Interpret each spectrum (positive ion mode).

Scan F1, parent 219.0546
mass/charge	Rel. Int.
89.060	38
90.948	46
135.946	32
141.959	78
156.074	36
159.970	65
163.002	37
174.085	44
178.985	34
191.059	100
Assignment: Likely metal adduct ion. Retention 0.2 min.

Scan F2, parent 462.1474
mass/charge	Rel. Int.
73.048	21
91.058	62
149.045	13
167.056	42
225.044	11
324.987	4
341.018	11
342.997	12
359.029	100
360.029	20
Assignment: Likely siloxane background ion. Retention 0.2 min.

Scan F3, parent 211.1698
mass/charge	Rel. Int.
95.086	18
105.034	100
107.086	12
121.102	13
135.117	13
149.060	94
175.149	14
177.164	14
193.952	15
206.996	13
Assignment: The ion is C13H23O2+. Retention 0.2 min.

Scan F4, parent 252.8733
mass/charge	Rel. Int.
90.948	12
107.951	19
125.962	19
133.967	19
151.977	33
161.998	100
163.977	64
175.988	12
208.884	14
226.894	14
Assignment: Likely inorganic or metal-containing ion. Retention 0.2 min.

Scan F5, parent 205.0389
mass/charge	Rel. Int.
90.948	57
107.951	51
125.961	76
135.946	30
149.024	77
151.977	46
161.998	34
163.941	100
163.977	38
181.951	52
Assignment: Likely inorganic or metal-containing ion. Retention 0.2 min.

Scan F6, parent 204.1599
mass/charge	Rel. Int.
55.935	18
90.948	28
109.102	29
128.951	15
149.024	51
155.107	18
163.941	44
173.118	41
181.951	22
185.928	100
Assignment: C10H22NO3+; most likely C10H18O3 as [M+NH4]+. No structure assigned. Retention 0.2 min.

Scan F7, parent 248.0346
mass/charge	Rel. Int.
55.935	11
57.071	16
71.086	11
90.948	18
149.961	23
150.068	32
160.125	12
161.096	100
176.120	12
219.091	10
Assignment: Low-mass fragments fit 57.071 C4H9+. No confident formula. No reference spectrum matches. Retention 0.2 min.

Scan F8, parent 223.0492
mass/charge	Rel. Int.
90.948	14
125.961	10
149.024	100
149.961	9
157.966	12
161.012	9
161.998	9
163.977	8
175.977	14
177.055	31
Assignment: Likely calcium adduct ion: CaC7H14NO3Na+. Retention 0.2 min.

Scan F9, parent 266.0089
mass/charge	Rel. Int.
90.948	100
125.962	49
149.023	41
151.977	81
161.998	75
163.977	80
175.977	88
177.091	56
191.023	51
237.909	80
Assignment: Likely inorganic or metal-containing ion. Retention 0.2 min.

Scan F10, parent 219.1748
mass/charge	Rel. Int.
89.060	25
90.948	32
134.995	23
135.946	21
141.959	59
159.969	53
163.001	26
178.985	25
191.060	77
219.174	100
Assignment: Best ion formula, uncertain: C15H23O+. The call may need more than this one scan. Some main peaks are unassigned, so the spectrum may be mixed. Retention 0.2 min.

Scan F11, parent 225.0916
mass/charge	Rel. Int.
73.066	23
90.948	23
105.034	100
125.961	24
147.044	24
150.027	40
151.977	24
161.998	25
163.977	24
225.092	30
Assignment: C15H13O2+; most likely C15H12O2 as [M+H]+. No structure assigned. Some main peaks are unassigned, so the spectrum may be mixed. Retention 0.2 min.

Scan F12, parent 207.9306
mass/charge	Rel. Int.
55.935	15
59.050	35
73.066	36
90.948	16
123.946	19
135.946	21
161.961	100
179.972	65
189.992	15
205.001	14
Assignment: Likely inorganic or metal-containing ion. Retention 0.2 min.

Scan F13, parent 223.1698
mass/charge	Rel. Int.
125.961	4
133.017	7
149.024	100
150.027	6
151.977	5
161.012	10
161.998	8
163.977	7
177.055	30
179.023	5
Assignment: C14H23O2+; most likely C14H22O2 as [M+H]+. No structure assigned. Some main peaks are unassigned, so the spectrum may be mixed. Retention 0.2 min.

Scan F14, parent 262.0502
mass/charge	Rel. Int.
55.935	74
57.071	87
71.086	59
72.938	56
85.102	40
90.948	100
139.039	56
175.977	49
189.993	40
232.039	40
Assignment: Likely inorganic or metal-containing ion. Retention 0.3 min.

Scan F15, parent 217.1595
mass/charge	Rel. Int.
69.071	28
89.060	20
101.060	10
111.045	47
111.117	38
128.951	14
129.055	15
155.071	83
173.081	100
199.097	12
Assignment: Best ion formula, uncertain: C15H21O+. Some main peaks are unassigned, so the spectrum may be mixed. Retention 0.3 min.

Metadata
Source given for the study: environmental samples
Run details: material: fracking fluid; method: amino acid targeted analysis
Data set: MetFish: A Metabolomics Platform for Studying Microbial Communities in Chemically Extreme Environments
